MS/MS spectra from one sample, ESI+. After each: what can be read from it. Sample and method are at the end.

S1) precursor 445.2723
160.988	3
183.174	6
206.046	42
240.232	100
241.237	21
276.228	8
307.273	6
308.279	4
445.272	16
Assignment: Likely CCCCCCCCCCCC(=O)NCCC[N+](C)(C)CC(O)CS(=O)(=O)[O-] or a close isomer (C20H42N2O5S, [M+Na]+). Likely class: Fatty Acyls. RT = 5.7 min.
Annotated peaks: 183.174 C12H23O+; 240.232 C15H30NO+; 276.228 C16H31NNaO+ loss of C4H11NO4S; 445.272 precursor
Possible structures for C20H42N2O5S [M+Na]+ (probability): CCCCCCCCCCCC(=O)NCCC[N+](C)(C)CC(O)CS(=O)(=O)[O-] 77%; none of these 23%

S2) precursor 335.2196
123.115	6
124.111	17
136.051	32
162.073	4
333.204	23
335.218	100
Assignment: Best ion formula, uncertain: C18H32NaO4+. RT = 6.1 min

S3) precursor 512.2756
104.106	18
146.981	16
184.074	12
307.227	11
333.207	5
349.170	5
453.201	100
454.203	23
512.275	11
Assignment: Probably LPC 16:3, C24H44NO7P, as [M+Na]+. Another ion of the same compound would help confirm this. RT = 6.0 min.
Annotated peaks: 104.106 C5H14NO+; 146.981 C2H5NaO4P+; 307.227 C19H31O3+; 333.207 C20H29O4+ loss of C4H15NNaO3P; 453.201 C21H35NaO7P+ loss of C3H9N; 512.275 precursor

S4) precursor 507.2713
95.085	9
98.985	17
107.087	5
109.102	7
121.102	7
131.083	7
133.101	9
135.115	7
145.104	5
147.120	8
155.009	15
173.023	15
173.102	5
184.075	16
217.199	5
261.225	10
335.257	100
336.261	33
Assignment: A weak lead: LPG 18:3, C24H43O9P, [M+H]+. A better scan would help confirm this. RT = 6.6 min.
Annotated peaks: 95.085 C7H11+; 98.985 H4O4P+; 109.102 C8H13+; 121.102 C9H13+; 133.101 C10H13+; 335.257 C21H35O3+ loss of C3H9O6P

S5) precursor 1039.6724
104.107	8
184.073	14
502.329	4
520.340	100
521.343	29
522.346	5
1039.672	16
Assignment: Best ion formula, uncertain: C52H101N2O14P2+. Some main peaks are unassigned, so the spectrum may be mixed. RT = 6.8 min

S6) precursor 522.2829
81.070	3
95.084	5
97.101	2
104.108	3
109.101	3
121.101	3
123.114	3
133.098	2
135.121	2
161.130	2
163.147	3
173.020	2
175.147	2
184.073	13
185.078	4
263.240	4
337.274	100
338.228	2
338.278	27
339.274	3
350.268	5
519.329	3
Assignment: A weak lead: LPS 18:2, C24H44NO9P, [M+H]+. RT = 6.6 min.
Annotated peaks: 184.073 C5H15NO4P+; 337.274 C21H37O3+ loss of C3H8NO6P; 350.268 C21H36NO3+ loss of C3H9O6P

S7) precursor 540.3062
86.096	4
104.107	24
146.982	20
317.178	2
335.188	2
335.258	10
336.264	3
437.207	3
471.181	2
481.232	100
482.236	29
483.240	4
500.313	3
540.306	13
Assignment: Likely formula C26H48NO7P ([M+Na]+, ion C26H48NNaO7P+). Likely class: Glycerophospholipids. RT = 6.5 min.
Annotated peaks: 86.096 C5H12N+; 104.107 C5H14NO+; 146.982 C2H5NaO4P+; 335.258 C21H35O3+; 481.232 C23H39NaO7P+ loss of C3H9N; 540.306 precursor

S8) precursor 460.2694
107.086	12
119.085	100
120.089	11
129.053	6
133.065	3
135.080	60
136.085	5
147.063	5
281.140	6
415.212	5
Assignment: Low-mass fragments fit 119.085 C9H11+, 107.086 C8H11+. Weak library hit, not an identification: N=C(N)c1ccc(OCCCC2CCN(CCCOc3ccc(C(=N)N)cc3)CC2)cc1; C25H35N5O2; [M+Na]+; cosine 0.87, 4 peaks. RT = 6.3 min

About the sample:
Source given for the study: food metagenome
Mass spectrometer: maXis
Material: dill
Method: dilution 1x
Data set: GFOP - subsets - Qemistree
